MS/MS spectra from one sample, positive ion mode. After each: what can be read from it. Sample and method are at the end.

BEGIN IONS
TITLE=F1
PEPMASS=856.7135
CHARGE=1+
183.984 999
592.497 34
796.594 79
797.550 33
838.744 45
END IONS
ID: Composition C50H99NO7P+; not identified further. A better scan would help confirm this. Much of the strong signal is not assigned to this ion. RT = 24.8 min

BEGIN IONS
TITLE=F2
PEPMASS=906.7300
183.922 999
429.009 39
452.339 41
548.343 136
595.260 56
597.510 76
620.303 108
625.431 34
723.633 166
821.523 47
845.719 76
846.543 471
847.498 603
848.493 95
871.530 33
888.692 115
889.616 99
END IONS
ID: Ion formula probably C54H101NO7P+. A better scan would help confirm this. Much of the strong signal is not assigned to this ion. RT = 24.8 min

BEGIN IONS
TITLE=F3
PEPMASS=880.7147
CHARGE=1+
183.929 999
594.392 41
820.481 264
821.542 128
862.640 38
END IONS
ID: Ion formula probably C52H99NO7P+. A better scan would help confirm this. Much of the strong signal is not assigned to this ion. RT = 24.9 min

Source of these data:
Species: Homo sapiens
Acquired on: LTQ Velos ETD
Clinical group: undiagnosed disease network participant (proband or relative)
Method: LC-MS/MS lipidomics, positive mode
Material: blood plasma
Data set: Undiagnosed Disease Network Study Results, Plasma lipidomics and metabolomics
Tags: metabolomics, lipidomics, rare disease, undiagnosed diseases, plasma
